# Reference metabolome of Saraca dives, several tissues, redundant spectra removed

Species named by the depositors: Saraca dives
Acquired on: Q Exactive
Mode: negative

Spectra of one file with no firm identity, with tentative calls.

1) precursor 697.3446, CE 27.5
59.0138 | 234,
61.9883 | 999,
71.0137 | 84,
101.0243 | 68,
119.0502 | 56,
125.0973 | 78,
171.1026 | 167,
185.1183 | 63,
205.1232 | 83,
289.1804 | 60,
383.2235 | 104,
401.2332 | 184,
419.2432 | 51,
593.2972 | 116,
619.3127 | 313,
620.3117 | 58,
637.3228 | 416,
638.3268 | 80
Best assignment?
Neutral losses: C2H4O2 to 637.3228. Assigned ions: 637.3228 C33H49O12-, 619.3127 C33H47O11-, 401.2332 C24H33O5-, 59.0138 C2H3O2-. Tentative composition C35H53O14-. Estimated probability 0.63.

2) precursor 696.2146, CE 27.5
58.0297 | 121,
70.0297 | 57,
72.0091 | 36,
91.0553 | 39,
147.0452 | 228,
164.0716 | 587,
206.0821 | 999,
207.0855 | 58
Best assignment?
By mass alone: 70.0297 C3H4NO-, 58.0297 C2H4NO-. Formula: undetermined. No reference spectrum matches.

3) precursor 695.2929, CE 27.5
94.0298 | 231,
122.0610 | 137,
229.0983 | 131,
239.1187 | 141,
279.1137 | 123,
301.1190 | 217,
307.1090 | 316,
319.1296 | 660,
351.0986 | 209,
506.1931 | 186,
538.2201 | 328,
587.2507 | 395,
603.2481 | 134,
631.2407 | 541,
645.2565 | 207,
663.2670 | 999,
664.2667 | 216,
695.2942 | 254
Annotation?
Neutral losses: CH4O to 663.2670. By mass alone: 122.0610 C7H8NO-, 94.0298 C5H4NO-. Tentative formulas, best first: C35H43N4O11- (score 0.17, explains 97%). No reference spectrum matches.

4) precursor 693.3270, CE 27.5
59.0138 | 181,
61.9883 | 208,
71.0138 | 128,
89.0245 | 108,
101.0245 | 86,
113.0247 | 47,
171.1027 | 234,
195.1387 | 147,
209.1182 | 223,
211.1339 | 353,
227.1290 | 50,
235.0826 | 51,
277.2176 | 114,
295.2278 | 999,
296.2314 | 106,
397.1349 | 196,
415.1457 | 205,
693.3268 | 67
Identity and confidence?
By mass alone: 171.1027 C9H15O3-, 101.0245 C4H5O3-, 89.0245 C3H5O3-, 71.0138 C3H3O2-, 59.0138 C2H3O2-. Formula: undetermined. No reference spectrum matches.

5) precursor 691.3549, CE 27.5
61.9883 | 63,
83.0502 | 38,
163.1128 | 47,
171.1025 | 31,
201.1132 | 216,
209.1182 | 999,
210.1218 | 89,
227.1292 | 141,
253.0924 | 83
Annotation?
Assigned ions: 253.0924 C9H17O8-, 227.1292 C12H19O4-, 209.1182 C12H17O3-, 201.1132 C10H17O4-, 163.1128 C11H15O-. Tentative composition C33H55O15-. Estimated probability 0.51.

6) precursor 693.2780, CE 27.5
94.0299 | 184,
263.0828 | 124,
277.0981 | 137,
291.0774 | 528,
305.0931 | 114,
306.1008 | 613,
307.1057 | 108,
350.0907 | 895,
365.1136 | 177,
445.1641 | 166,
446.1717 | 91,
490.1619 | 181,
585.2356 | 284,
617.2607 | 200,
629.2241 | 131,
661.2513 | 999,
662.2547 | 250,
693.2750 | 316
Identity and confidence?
Neutral losses: CH4O to 661.2513. By mass alone: 94.0299 C5H4NO-. Formula: undetermined. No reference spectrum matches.

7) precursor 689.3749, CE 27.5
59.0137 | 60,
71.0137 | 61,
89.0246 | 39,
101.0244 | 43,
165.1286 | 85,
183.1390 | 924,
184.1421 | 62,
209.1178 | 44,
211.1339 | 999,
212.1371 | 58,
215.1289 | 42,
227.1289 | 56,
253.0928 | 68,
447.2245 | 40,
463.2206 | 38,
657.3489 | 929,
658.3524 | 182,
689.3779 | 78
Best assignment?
Neutral losses: CH4O to 657.3489. Fragment formulas: 657.3489 C33H53O13-, 211.1339 C12H19O3-. Ion C34H57O14-, likely [M-H]- of C34H58O14; structure open. Estimated probability 0.89.

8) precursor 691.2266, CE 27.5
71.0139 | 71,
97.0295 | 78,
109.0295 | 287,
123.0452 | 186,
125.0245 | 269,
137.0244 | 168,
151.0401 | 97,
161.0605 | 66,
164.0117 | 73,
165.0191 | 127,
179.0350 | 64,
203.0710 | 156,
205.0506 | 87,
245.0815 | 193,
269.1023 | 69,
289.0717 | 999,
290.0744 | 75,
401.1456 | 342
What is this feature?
By mass alone: 165.0191 C8H5O4-, 125.0245 C6H5O3-, 123.0452 C7H7O2-, 109.0295 C6H5O2-, 97.0295 C5H5O2-, 71.0139 C3H3O2-. Tentative formulas, best first: C33H39O16- (score 0.46, explains 97%). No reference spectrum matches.

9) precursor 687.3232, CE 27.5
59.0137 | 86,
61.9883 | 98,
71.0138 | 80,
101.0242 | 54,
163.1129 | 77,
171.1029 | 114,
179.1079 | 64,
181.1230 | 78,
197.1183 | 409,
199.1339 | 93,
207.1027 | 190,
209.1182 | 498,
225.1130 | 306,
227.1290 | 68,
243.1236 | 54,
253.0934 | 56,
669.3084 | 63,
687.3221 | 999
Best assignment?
Tentative composition C33H51O15-. Estimated probability 0.81.

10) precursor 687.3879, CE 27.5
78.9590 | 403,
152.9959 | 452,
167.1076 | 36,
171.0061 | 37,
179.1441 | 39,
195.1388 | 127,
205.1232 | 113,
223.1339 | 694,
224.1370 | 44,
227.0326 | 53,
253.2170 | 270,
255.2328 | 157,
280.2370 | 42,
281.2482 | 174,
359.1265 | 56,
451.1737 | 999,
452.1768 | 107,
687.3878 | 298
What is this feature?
Fragments: 451.1737 C19H32O10P-, 223.1339 C13H19O3-, 152.9959 C3H6O5P-. Ion C35H60O11P-, likely [M-H]- of C35H61O11P; structure open. Estimated probability 0.93.

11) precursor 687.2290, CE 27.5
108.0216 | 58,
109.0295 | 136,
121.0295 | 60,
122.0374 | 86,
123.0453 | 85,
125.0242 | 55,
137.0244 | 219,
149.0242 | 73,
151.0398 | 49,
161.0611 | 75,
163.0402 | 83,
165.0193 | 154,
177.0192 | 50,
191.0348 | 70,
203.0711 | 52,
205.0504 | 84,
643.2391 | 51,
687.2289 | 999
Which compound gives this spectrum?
Neutral losses: CO2 to 643.2391. Main product ions: 165.0193 C8H5O4-, 137.0244 C7H5O3-. Tentative composition C34H39O15-. Estimated probability 0.76.

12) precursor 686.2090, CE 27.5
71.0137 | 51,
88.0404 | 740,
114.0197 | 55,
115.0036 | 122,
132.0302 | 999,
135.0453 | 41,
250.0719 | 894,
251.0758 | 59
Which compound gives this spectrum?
By mass alone: 115.0036 C4H3O4-, 114.0197 C4H4NO3-, 88.0404 C3H6NO2-, 71.0137 C3H3O2-. Formula: undetermined. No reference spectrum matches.

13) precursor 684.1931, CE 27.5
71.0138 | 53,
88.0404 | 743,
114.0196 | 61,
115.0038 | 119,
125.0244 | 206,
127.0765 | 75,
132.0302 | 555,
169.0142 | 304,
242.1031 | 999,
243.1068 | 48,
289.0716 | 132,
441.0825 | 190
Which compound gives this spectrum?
Tentative formulas, best first: C33H34NO15- (score 0.76, explains 93%). If right, neutral C33H35NO15, [M-H]-. If C33H34NO15-: assigned ions: 242.1031 C11H16NO5-, 88.0404 C3H6NO2-. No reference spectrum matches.

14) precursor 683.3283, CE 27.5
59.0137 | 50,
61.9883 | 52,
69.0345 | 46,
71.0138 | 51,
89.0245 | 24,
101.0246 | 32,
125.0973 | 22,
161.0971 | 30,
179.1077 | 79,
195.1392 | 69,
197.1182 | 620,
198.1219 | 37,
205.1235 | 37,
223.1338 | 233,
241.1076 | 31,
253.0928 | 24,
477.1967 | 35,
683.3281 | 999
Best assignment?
Assigned ions: 223.1338 C13H19O3-, 197.1182 C11H17O3-, 179.1077 C11H15O2-. Tentative composition C34H51O14-. Estimated probability 0.56.

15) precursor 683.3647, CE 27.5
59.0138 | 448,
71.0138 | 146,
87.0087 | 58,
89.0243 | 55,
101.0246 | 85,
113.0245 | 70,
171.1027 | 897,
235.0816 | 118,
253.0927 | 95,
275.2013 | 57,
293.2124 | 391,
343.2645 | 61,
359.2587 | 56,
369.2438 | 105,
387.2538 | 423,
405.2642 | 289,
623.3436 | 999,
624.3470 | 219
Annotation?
Neutral losses: C2H4O2 to 623.3436. By mass alone: 171.1027 C9H15O3-, 113.0245 C5H5O3-, 101.0246 C4H5O3-, 89.0243 C3H5O3-, 87.0087 C3H3O3-, 71.0138 C3H3O2-, 59.0138 C2H3O2-. Formula: undetermined. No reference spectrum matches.

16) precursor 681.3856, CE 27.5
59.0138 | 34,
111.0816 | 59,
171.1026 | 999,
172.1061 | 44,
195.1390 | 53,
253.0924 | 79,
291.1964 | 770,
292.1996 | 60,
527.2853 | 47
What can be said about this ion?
Fragment formulas: 291.1964 C18H27O3-, 171.1026 C9H15O3-. Tentative composition C36H57O12-. Estimated probability 0.65.

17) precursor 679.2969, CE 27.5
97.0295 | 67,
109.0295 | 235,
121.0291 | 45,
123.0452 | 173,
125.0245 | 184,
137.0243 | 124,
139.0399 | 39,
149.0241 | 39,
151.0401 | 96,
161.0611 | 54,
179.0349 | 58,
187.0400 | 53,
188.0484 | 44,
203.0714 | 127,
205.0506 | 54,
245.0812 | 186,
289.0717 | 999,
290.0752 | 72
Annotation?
By mass alone: 125.0245 C6H5O3-, 123.0452 C7H7O2-, 109.0295 C6H5O2-, 97.0295 C5H5O2-. Formula: undetermined. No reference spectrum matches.

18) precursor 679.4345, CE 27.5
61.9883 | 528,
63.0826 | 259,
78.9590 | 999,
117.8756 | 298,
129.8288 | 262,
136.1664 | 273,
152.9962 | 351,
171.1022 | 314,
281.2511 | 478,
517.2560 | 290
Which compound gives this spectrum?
Fragments: 152.9962 C3H6O5P-, 78.9590 O3P-. Tentative composition C38H64O8P-.

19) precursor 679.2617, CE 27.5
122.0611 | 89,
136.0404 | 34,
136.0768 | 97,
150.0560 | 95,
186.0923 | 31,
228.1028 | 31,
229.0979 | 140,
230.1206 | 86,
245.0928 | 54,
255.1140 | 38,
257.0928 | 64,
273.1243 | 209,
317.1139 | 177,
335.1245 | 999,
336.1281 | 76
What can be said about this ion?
By mass alone: 136.0768 C8H10NO-, 122.0611 C7H8NO-. Formula: undetermined. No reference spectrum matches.

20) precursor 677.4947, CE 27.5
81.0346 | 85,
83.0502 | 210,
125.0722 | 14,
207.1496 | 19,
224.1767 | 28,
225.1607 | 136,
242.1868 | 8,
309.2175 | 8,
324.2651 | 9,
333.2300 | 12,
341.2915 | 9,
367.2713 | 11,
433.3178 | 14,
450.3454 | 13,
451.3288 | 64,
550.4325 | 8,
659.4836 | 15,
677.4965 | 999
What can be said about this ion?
Assigned ions: 451.3288 C24H43N4O4-, 225.1607 C12H21N2O2-, 224.1767 C12H22N3O-, 125.0722 C6H9N2O-, 83.0502 C5H7O-, 81.0346 C5H5O-. Tentative composition C36H65N6O6-. Estimated probability 0.81.

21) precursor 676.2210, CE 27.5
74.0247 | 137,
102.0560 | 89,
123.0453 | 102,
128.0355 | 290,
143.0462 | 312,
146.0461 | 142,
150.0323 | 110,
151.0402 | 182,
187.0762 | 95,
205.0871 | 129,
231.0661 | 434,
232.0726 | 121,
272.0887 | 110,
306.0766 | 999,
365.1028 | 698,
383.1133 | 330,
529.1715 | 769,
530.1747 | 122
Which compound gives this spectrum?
By mass alone: 146.0461 C5H8NO4-, 143.0462 C5H7N2O3-, 128.0355 C5H6NO3-, 123.0453 C7H7O2-, 102.0560 C4H8NO2-, 74.0247 C2H4NO2-. Formula: undetermined. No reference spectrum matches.

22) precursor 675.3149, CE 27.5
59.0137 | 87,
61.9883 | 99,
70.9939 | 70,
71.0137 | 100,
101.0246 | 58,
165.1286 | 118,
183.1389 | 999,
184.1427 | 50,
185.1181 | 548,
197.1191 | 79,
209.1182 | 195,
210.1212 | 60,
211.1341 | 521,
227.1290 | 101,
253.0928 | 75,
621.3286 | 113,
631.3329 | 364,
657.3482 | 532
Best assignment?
By mass alone: 165.1286 C11H17O-, 101.0246 C4H5O3-, 71.0137 C3H3O2-, 59.0137 C2H3O2-. Formula: undetermined. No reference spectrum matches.

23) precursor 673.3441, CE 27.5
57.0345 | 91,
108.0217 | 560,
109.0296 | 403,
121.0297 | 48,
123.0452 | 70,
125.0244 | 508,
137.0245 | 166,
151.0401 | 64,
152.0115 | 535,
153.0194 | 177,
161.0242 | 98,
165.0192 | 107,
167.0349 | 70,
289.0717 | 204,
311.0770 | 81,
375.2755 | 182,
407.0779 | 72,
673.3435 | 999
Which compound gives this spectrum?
Tentative formulas, best first: C33H53O14- (score 0.87, explains 94%). If C33H53O14-: peaks explained: 375.2755 C20H39O6-, 289.0717 C15H13O6-, 125.0244 C6H5O3-, 109.0296 C6H5O2-. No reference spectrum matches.

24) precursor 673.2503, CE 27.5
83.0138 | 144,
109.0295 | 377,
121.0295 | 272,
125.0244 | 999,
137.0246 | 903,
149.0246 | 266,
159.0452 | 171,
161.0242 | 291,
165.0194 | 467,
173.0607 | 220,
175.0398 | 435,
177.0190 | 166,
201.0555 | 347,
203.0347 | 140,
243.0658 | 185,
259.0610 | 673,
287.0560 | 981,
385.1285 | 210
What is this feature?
Fragments: 287.0560 C15H11O6-, 137.0246 C7H5O3-, 125.0244 C6H5O3-. Tentative composition C34H41O14-. Estimated probability 0.83.

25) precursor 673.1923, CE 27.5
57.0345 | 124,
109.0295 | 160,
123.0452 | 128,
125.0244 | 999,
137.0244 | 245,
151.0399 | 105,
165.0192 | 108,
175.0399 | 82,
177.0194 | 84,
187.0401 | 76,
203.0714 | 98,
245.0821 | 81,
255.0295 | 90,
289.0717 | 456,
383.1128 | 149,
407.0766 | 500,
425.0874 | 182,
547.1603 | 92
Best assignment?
Fragment formulas: 407.0766 C22H15O8-, 289.0717 C15H13O6-, 125.0244 C6H5O3-. Ion C36H33O13-, likely [M-H]- of C36H34O13; structure open. Estimated probability 0.81.
